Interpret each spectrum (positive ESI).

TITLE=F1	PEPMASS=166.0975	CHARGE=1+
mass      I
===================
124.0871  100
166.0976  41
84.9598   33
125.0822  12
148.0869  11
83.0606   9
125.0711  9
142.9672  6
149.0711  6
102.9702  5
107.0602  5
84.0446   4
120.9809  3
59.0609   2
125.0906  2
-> C8H12N3O+; most likely C8H11N3O as [M+H]+. No structure assigned. Confidence 0.87. Retention 4.8 min.
Assigned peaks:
  83.0606 C4H7N2+
  107.0602 C6H7N2+
  124.0871 C6H10N3+
  125.0711 C6H9N2O+
  148.0869 C8H10N3+
  149.0711 C8H9N2O+
  166.0976 C8H12N3O+ precursor
Possible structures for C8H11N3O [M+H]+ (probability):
  N-(2,4-diaminophenyl)acetamide, CC(=O)Nc1ccc(N)cc1N 8%
  CC(=O)Nc1cnc(C)nc1C (in silico) 5%
  N-(2,5-dimethylpyrimidin-4-yl)acetamide, CC(=O)Nc1nc(C)ncc1C (in silico) 3%
  not listed 84%

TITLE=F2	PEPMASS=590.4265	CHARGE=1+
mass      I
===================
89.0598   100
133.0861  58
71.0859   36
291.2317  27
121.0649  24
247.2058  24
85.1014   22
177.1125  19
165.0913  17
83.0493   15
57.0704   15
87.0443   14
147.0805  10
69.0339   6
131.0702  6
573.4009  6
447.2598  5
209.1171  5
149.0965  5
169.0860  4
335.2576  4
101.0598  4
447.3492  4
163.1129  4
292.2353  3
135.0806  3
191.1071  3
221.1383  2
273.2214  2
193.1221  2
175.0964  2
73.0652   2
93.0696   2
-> Tentatively CCCCCCCCCc1ccc(OCCOCCOCCOCCOCCOCCOCCOCCO)cc1 or a related isomer (C31H56O9, [M+NH4]+). Class: Phenol ethers. Confidence 0.52. Retention 4.8 min.
Assigned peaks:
  57.0704 C4H9+
  69.0339 C4H5O+
  71.0859 C5H11+
  83.0493 C5H7O+
  85.1014 C6H13+
  87.0443 C4H7O2+
  121.0649 C8H9O+
  131.0702 C6H11O3+
  147.0805 C10H11O+
  149.0965 C10H13O+
  165.0913 C10H13O2+
  169.0860 C9H13O3+
  209.1171 C12H17O3+
  247.2058 C17H27O+
  291.2317 C19H31O2+
  447.2598 C22H39O9+
  573.4009 C31H57O9+
Possible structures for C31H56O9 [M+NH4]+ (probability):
  CCCCCCCCCc1ccc(OCCOCCOCCOCCOCCOCCOCCOCCO)cc1 30%
  CCCCCCC(C)(C)c1ccc(OCCOCCOCCOCCOCCOCCOCCOCCO)cc1 20%
  not listed 50%

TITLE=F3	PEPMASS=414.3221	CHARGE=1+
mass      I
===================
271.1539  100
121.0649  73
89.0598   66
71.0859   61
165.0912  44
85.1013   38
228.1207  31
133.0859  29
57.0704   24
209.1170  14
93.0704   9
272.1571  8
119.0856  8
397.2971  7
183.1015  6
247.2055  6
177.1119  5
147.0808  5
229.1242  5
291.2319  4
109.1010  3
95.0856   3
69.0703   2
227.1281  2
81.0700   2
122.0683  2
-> Tentatively nonoxynol 4, CCCCCCCCCc1ccc(OCCOCCOCCOCCO)cc1 or a related isomer (C23H40O5, [M+NH4]+). Confidence 0.51. Retention 4.8 min.
Assigned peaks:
  57.0704 C4H9+
  71.0859 C5H11+
  85.1013 C6H13+
  93.0704 C7H9+
  119.0856 C9H11+
  121.0649 C8H9O+
  147.0808 C10H11O+
  165.0912 C10H13O2+
  183.1015 C10H15O3+
  209.1170 C12H17O3+
  271.1539 C14H23O5+
  397.2971 C23H41O5+
Possible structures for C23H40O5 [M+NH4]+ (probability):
  CCCCCCC(C)(C)c1ccc(OCCOCCOCCOCCO)cc1 30%
  nonoxynol 4, CCCCCCCCCc1ccc(OCCOCCOCCOCCO)cc1 19%
  not listed 51%

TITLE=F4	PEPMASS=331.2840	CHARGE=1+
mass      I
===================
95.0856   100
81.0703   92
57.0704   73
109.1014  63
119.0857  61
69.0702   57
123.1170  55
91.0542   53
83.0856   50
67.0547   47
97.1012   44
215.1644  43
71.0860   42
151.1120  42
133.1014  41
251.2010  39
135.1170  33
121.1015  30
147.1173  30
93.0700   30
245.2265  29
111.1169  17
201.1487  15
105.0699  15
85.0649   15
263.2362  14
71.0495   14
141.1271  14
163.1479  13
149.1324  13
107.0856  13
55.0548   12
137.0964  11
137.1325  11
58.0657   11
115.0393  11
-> Tentatively 10,11-dihydroxynonadecanoic acid, CCCCCCCCC(O)C(O)CCCCCCCCC(=O)O or a related isomer (C19H38O4, [M+H]+). Confidence 0.51. Retention 4.8 min.
Assigned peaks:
  55.0548 C4H7+
  57.0704 C4H9+
  67.0547 C5H7+
  69.0702 C5H9+
  71.0495 C4H7O+
  71.0860 C5H11+
  81.0703 C6H9+
  83.0856 C6H11+
  85.0649 C5H9O+
  91.0542 C7H7+
  93.0700 C7H9+
  95.0856 C7H11+
  97.1012 C7H13+
  105.0699 C8H9+
  107.0856 C8H11+
  109.1014 C8H13+
  111.1169 C8H15+
  115.0393 C5H7O3+
  119.0857 C9H11+
  121.1015 C9H13+
  123.1170 C9H15+
  133.1014 C10H13+
  135.1170 C10H15+
  137.0964 C9H13O+
  137.1325 C10H17+
  141.1271 C9H17O+
  147.1173 C11H15+
  149.1324 C11H17+
  151.1120 C10H15O+
  163.1479 C12H19+
  201.1487 C11H21O3+
  215.1644 C12H23O3+
  245.2265 C18H29+
  251.2010 C16H27O2+
  263.2362 C18H31O+
Possible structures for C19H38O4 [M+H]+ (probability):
  methyl 9,10-dihydroxyoctadecanoate, CCCCCCCCC(O)C(O)CCCCCCCC(=O)OC 8%
  10,11-dihydroxynonadecanoic acid, CCCCCCCCC(O)C(O)CCCCCCCCC(=O)O 3%
  not listed 89%

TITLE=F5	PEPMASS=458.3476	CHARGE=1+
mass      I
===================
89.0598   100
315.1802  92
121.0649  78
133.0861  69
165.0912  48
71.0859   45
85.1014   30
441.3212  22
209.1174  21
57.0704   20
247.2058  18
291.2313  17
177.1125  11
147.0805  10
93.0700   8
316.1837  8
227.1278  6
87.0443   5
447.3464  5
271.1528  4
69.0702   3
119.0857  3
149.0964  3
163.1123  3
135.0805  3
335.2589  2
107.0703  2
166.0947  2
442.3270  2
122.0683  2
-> Tentatively CCCCCCCCCc1ccc(OCCOCCOCCOCCOCCO)cc1 or a related isomer (C25H44O6, [M+NH4]+). Class: Benzene and substituted derivatives. Confidence 0.51. Retention 4.8 min.
Assigned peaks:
  57.0704 C4H9+
  71.0859 C5H11+
  85.1014 C6H13+
  87.0443 C4H7O2+
  93.0700 C7H9+
  121.0649 C8H9O+
  147.0805 C10H11O+
  165.0912 C10H13O2+
  209.1174 C12H17O3+
  227.1278 C12H19O4+
  247.2058 C17H27O+
  315.1802 C16H27O6+
  441.3212 C25H45O6+
Possible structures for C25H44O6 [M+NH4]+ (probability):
  CCCCCCC(C)(C)c1ccc(OCCOCCOCCOCCOCCO)cc1 28%
  CCCCCCCCCc1ccc(OCCOCCOCCOCCOCCO)cc1 14%
  not listed 58%

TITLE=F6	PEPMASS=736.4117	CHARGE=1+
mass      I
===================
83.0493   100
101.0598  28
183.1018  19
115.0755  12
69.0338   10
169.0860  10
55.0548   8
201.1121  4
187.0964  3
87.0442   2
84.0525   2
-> Ion formula probably C35H62NO15+. Confidence 0.66. Retention 4.8 min.
Assigned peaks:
  55.0548 C4H7+
  69.0338 C4H5O+
  83.0493 C5H7O+
  101.0598 C5H9O2+
  115.0755 C6H11O2+
  169.0860 C9H13O3+
  183.1018 C10H15O3+
  201.1121 C10H17O4+

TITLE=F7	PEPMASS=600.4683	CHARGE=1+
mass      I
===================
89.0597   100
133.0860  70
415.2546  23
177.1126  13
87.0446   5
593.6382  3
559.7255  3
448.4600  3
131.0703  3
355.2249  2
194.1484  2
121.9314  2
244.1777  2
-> [M+NH4]+ of C30H62O10; probably Polidocanol, CCCCCCCCCCCCOCCOCCOCCOCCOCCOCCOCCOCCOCCO or a near isomer. Class: Organooxygen compounds. Confidence 0.85. Retention 4.8 min.
Assigned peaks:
  87.0446 C4H7O2+
  89.0597 C4H9O2+
  133.0860 C6H13O3+
  177.1126 C8H17O4+
  415.2546 C18H39O10+
Possible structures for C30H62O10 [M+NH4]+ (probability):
  Polidocanol, CCCCCCCCCCCCOCCOCCOCCOCCOCCOCCOCCOCCOCCO 85%
  not listed 15%

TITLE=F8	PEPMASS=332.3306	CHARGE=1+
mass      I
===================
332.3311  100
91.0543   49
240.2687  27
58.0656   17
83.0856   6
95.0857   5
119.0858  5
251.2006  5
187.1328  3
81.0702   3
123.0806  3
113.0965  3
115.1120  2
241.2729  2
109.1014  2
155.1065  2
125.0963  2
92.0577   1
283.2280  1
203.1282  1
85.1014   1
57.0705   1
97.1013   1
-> [M]+ of C23H42N; probably Benzyl-dimethyl-tetradecylammonium, CCCCCCCCCCCCCC[N+](C)(C)Cc1ccccc1 or a near isomer. Class: Benzene and substituted derivatives. Confidence 0.90. Retention 4.8 min.
Assigned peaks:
  58.0656 C3H8N+
  81.0702 C6H9+
  83.0856 C6H11+
  91.0543 C7H7+
  95.0857 C7H11+
  119.0858 C9H11+
  240.2687 C16H34N+
  332.3311 C23H42N+ precursor
Possible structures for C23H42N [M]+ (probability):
  Benzyl-dimethyl-tetradecylammonium, CCCCCCCCCCCCCC[N+](C)(C)Cc1ccccc1 90%
  not listed 10%

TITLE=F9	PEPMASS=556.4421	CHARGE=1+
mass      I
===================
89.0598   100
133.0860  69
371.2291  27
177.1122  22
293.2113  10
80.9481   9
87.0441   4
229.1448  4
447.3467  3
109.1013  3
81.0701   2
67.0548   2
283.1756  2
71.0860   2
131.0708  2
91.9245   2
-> [M+NH4]+ of C28H58O9; probably Octaethylene glycol monododecyl ether, CCCCCCCCCCCCOCCOCCOCCOCCOCCOCCOCCOCCO or a near isomer. Class: Organooxygen compounds. Confidence 0.73. Retention 4.8 min.
Assigned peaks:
  87.0441 C4H7O2+
  89.0598 C4H9O2+
  133.0860 C6H13O3+
  177.1122 C8H17O4+
  293.2113 C18H29O3+
  371.2291 C16H35O9+
Possible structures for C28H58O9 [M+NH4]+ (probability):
  Octaethylene glycol monododecyl ether, CCCCCCCCCCCCOCCOCCOCCOCCOCCOCCOCCOCCO 73%
  not listed 27%

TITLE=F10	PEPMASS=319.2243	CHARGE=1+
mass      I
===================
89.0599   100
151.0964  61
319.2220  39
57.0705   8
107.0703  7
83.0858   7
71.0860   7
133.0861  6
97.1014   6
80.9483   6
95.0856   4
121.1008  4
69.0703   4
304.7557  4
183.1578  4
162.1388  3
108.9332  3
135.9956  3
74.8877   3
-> Ion formula probably C18H32NaO3+. Confidence 0.74. Retention 4.9 min.
Assigned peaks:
  57.0705 C4H9+
  71.0860 C5H11+
  83.0858 C6H11+
  97.1014 C7H13+
  107.0703 C4H11O3+
  319.2220 C18H32NaO3+ precursor

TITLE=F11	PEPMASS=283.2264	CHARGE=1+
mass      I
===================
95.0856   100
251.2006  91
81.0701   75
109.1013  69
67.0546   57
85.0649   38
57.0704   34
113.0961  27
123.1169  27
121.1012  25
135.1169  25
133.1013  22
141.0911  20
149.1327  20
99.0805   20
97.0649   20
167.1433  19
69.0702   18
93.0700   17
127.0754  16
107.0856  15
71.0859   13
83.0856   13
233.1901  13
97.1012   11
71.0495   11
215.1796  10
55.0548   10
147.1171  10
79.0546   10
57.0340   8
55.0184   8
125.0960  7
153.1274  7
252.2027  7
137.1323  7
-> A weak lead: FA 16:2;O methyl ester, C17H30O3, [M+H]+. Confidence 0.51. Retention 4.9 min.
Assigned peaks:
  55.0184 C3H3O+
  55.0548 C4H7+
  57.0340 C3H5O+
  57.0704 C4H9+
  67.0546 C5H7+
  69.0702 C5H9+
  71.0495 C4H7O+
  71.0859 C5H11+
  79.0546 C6H7+
  81.0701 C6H9+
  83.0856 C6H11+
  85.0649 C5H9O+
  93.0700 C7H9+
  95.0856 C7H11+
  97.0649 C6H9O+
  97.1012 C7H13+
  99.0805 C6H11O+
  107.0856 C8H11+
  109.1013 C8H13+
  113.0961 C7H13O+
  121.1012 C9H13+
  123.1169 C9H15+
  125.0960 C8H13O+
  127.0754 C7H11O2+
  133.1013 C10H13+
  135.1169 C10H15+
  137.1323 C10H17+
  141.0911 C8H13O2+
  147.1171 C11H15+
  149.1327 C11H17+
  153.1274 C10H17O+
  167.1433 C11H19O+
  215.1796 C16H23+
  233.1901 C16H25O+
  251.2006 C16H27O2+

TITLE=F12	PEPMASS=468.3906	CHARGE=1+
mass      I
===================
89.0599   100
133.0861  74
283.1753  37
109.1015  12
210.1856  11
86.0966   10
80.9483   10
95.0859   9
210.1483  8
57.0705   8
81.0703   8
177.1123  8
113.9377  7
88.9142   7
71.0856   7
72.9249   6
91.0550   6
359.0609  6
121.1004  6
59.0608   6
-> C24H54NO7+; most likely C24H50O7 as [M+NH4]+. No structure assigned. Class: Organooxygen compounds. Confidence 0.74. Retention 4.9 min.
Assigned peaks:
  57.0705 C4H9+
  71.0856 C5H11+
  81.0703 C6H9+
  91.0550 C7H7+
  95.0859 C7H11+
  109.1015 C8H13+
  121.1004 C9H13+
  210.1483 C12H20NO2+
  210.1856 C13H24NO+
  283.1753 C12H27O7+
Possible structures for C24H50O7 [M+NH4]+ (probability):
  Hexaethylene glycol monododecyl ether, CCCCCCCCCCCCOCCOCCOCCOCCOCCOCCO 52%
  not listed 48%

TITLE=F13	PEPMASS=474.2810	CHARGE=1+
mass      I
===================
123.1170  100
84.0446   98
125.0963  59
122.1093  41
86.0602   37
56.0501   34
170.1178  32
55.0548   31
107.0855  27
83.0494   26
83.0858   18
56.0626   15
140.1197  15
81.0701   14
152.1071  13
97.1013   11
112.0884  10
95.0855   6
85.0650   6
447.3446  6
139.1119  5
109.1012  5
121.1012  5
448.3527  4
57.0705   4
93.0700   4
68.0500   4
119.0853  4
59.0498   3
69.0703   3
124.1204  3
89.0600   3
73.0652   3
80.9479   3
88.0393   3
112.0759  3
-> C22H40N3O8+; most likely C22H36N2O8 as [M+NH4]+. No structure assigned. This ion alone may not settle the call. Confidence 0.80. Retention 4.9 min.
Assigned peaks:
  55.0548 C4H7+
  56.0501 C3H6N+
  57.0705 C4H9+
  81.0701 C6H9+
  83.0494 C5H7O+
  83.0858 C6H11+
  84.0446 C4H6NO+
  85.0650 C5H9O+
  86.0602 C4H8NO+
  93.0700 C7H9+
  95.0855 C7H11+
  97.1013 C7H13+
  107.0855 C8H11+
  109.1012 C8H13+
  121.1012 C9H13+
  123.1170 C9H15+
  125.0963 C8H13O+
  139.1119 C9H15O+
  152.1071 C9H14NO+
  170.1178 C9H16NO2+

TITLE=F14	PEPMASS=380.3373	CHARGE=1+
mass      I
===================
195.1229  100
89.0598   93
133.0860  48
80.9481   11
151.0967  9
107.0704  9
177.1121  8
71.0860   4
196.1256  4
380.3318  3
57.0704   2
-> Tentatively 3,6,9,12-Tetraoxatetracosan-1-ol, CCCCCCCCCCCCOCCOCCOCCOCCO or a related isomer (C20H42O5, [M+NH4]+). Class: Organooxygen compounds. Confidence 0.69. Retention 4.9 min.
Assigned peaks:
  71.0860 C5H11+
  107.0704 C4H11O3+
  151.0967 C6H15O4+
  195.1229 C8H19O5+
Possible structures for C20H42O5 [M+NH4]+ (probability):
  3,6,9,12-Tetraoxatetracosan-1-ol, CCCCCCCCCCCCOCCOCCOCCOCCO 69%
  2-[2-[2-(2-dodecan-2-yloxyethoxy)ethoxy]ethoxy]ethanol, CCCCCCCCCCC(C)OCCOCCOCCOCCO 9%
  2-[2-[2-(2-dodecan-3-yloxyethoxy)ethoxy]ethoxy]ethanol, CCCCCCCCCC(CC)OCCOCCOCCOCCO 6%
  not listed 16%

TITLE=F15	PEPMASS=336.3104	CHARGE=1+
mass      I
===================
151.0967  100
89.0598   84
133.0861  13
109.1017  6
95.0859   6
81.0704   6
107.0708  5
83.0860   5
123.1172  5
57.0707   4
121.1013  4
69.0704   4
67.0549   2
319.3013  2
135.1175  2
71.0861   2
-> Tentatively Triethylene Glycol Monododecyl Ether, CCCCCCCCCCCCOCCOCCOCCO or a related isomer (C18H38O4, [M+NH4]+). Class: Organooxygen compounds. Confidence 0.51. Retention 4.9 min.
Assigned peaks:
  57.0707 C4H9+
  81.0704 C6H9+
  83.0860 C6H11+
  95.0859 C7H11+
  107.0708 C4H11O3+
  109.1017 C8H13+
  121.1013 C9H13+
  123.1172 C9H15+
  151.0967 C6H15O4+
Possible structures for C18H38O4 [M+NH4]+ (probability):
  Triethylene Glycol Monododecyl Ether, CCCCCCCCCCCCOCCOCCOCCO 51%
  not listed 49%

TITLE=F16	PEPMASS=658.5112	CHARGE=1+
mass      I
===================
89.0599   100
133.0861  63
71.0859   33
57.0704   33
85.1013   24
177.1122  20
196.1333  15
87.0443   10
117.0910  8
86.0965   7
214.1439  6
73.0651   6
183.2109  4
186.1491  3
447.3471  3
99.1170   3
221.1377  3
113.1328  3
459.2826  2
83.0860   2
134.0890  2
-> Tentatively C13-Alcohol-10-ethoxylate, CCCCCCCCCCCCCOCCOCCOCCOCCOCCOCCOCCOCCOCCOCCO or a related isomer (C33H68O11, [M+NH4]+). Class: Organooxygen compounds. Confidence 0.52. Retention 4.9 min.
Assigned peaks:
  57.0704 C4H9+
  71.0859 C5H11+
  73.0651 C4H9O+
  85.1013 C6H13+
  87.0443 C4H7O2+
  89.0599 C4H9O2+
  117.0910 C6H13O2+
  133.0861 C6H13O3+
  177.1122 C8H17O4+
  196.1333 C11H18NO2+
  214.1439 C11H20NO3+
Possible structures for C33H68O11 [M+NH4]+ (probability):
  C13-Alcohol-10-ethoxylate, CCCCCCCCCCCCCOCCOCCOCCOCCOCCOCCOCCOCCOCCOCCO 38%
  CC(C)CCCCCCCCCCOCCOCCOCCOCCOCCOCCOCCOCCOCCOCCO 4%
  not listed 58%

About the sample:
Source given for the study: environmental samples
Acquired on: Q Exactive
Preparation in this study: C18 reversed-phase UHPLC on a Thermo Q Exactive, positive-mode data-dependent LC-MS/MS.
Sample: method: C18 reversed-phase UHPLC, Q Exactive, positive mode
Title: EMP 500 Metabolomics
Keywords: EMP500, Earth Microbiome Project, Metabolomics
